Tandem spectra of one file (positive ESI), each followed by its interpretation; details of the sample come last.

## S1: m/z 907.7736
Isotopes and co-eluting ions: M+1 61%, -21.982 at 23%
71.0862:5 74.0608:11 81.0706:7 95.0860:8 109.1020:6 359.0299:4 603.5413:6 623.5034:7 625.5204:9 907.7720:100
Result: Ion formula C57H104NaO6+; adduct and structure open. Likely class: Glycerolipids. Estimated probability 0.97. Elutes at 15.4 min.
Peak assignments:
71.0862 C5H11+
81.0706 C6H9+
95.0860 C7H11+
109.1020 C8H13+
623.5034 C39H68NaO4+
907.7720 precursor

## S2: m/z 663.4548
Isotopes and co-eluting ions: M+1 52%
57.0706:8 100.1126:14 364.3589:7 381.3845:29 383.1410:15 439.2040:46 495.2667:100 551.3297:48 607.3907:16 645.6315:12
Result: Likely Tris(2,4-di-tert-butylphenyl)phosphate, CC(C)(C)c1ccc(OP(=O)(Oc2ccc(C(C)(C)C)cc2C(C)(C)C)Oc2ccc(C(C)(C)C)cc2C(C)(C)C)c(C(C)(C)C)c1 or a close isomer (C42H63O4P, [M+H]+). Likely class: Organic phosphoric acids and derivatives. Estimated probability 0.78. Elutes at 15.5 min.
Peak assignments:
57.0706 C4H9+
383.1410 C22H24O4P+
439.2040 C26H32O4P+
495.2667 C30H40O4P+
551.3297 C34H48O4P+
Candidates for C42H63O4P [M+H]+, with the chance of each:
Tris(2,4-di-tert-butylphenyl)phosphate, CC(C)(C)c1ccc(OP(=O)(Oc2ccc(C(C)(C)C)cc2C(C)(C)C)Oc2ccc(C(C)(C)C)cc2C(C)(C)C)c(C(C)(C)C)c1 0.41
tris(3,5-ditert-butylphenyl) phosphate, CC(C)(C)c1cc(OP(=O)(Oc2cc(C(C)(C)C)cc(C(C)(C)C)c2)Oc2cc(C(C)(C)C)cc(C(C)(C)C)c2)cc(C(C)(C)C)c1 0.03
not listed 0.56

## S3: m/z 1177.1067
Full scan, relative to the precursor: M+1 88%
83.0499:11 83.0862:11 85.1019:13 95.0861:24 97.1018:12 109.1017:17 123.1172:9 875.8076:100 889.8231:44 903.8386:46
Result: By mass alone: 123.1172 C9H15+, 109.1017 C8H13+, 97.1018 C7H13+, 95.0861 C7H11+, 85.1019 C6H13+, 83.0862 C6H11+, 83.0499 C5H7O+. Elutes at 15.5 min.

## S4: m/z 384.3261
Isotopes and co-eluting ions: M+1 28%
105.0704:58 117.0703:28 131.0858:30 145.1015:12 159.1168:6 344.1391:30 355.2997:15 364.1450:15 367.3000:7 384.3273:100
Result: Ion formula probably C26H42NO+. Estimated probability 0.76. Elutes at 15.5 min.
Peak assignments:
105.0704 C8H9+
117.0703 C9H9+
131.0858 C10H11+
145.1015 C11H13+
159.1168 C12H15+
355.2997 C25H39O+
367.3000 C26H39O+
384.3273 precursor

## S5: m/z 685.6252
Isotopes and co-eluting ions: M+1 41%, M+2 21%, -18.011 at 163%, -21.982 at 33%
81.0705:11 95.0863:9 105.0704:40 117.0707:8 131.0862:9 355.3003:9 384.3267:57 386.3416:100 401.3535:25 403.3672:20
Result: Ion formula probably C44H81N2O3+. Estimated probability 0.67. Elutes at 15.6 min.
Peak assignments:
81.0705 C6H9+
95.0863 C7H11+
105.0704 C8H9+
117.0707 C9H9+
131.0862 C10H11+
355.3003 C25H39O+
384.3267 C26H42NO+
401.3535 C26H45N2O+
Candidates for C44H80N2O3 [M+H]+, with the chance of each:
CCCCCCCCCCCCCCCCCC(=O)NCc1cccc(CNC(=O)CCCCCCCCCCC(O)CCCCCC)c1 0.15
CCCCCCCCCCCCCCCCCC(=O)NCc1ccc(CNC(=O)CCCCCCCCCCC(O)CCCCCC)cc1 (in silico) 0.04
not listed 0.81

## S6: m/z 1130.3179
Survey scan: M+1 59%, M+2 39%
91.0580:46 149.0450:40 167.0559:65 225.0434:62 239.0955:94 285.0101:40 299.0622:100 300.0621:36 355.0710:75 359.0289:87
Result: No confident match or formula. Elutes at 15.5 min.

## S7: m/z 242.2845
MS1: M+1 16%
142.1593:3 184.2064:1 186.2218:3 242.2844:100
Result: Likely Tetrabutylammonium, CCCC[N+](CCCC)(CCCC)CCCC or a close isomer (C16H36N, [M]+). Likely class: Organonitrogen compounds. Estimated probability 0.88. Elutes at 15.5 min.
Peak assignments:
142.1593 C9H20N+
184.2064 C12H26N+
186.2218 C12H28N+
242.2844 precursor
Candidates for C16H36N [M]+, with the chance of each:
Tetrabutylammonium, CCCC[N+](CCCC)(CCCC)CCCC 0.48
not listed 0.52

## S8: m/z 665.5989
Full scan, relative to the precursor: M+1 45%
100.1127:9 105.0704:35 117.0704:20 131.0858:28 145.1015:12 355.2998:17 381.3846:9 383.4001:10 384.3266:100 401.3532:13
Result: Ion formula probably C44H77N2O2+. Estimated probability 0.53. Elutes at 15.4 min.
Peak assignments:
100.1127 C6H14N+
105.0704 C8H9+
117.0704 C9H9+
131.0858 C10H11+
145.1015 C11H13+
355.2998 C25H39O+
381.3846 C24H49N2O+
383.4001 C24H51N2O+
384.3266 C26H42NO+
401.3532 C26H45N2O+
Candidates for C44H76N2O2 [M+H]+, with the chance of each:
CCCCCCCCC=CCCCCCCCC(=O)NCc1cccc(CNC(=O)CCCCCCCC=CCCCCCCCC)c1 0.08
CCCCCCCCC=CCCCCCCCC(=O)NCc1ccc(CNC(=O)CCCCCCCC=CCCCCCCCC)cc1 0.05
not listed 0.87

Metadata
Sample origin: Danio rerio
Mass spectrometer: Thermo Q Exactive HF-X Orbitrap
Preparation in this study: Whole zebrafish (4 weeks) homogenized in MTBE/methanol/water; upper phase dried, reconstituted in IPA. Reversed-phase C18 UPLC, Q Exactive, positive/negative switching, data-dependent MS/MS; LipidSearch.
This injection: method: reversed phase C18, positive/negative switching, lipidomics; material: muscle; genotype: tango2 mutant; time: 4 weeks; chromatography: Reversed phase; ACQUITY UPLC BEH C18 (100 x 2.1mm,1.7um)
Project: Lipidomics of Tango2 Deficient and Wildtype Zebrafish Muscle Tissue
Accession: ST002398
